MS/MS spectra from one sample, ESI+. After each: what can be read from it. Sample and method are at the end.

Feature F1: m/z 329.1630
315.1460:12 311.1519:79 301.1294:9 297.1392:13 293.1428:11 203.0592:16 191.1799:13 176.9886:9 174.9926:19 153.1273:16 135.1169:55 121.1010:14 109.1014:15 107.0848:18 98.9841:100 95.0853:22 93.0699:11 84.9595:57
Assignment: Mass differences fit H2O to 311.1519, 2 H2O to 293.1428. Eluted at 810 s.

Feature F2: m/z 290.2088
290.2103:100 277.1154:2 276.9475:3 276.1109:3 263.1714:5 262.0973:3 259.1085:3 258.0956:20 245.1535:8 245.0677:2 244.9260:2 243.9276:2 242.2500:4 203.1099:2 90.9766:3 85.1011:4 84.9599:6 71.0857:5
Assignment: No confident match or formula. Eluted at 817 s.

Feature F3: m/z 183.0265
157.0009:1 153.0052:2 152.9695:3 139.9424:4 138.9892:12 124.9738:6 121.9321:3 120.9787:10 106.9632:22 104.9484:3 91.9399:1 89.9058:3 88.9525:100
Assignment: Reads as inorganic or metal-containing ion. Eluted at 868 s.

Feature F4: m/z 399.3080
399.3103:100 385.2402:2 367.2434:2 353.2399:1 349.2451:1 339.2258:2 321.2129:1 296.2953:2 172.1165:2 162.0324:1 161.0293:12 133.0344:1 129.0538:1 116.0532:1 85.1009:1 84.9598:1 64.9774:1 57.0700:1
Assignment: Unassigned. Eluted at 958 s.

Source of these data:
Species: Mus musculus
Acquired on: Q Exactive HF
Material: pancreatic islets
Dataset: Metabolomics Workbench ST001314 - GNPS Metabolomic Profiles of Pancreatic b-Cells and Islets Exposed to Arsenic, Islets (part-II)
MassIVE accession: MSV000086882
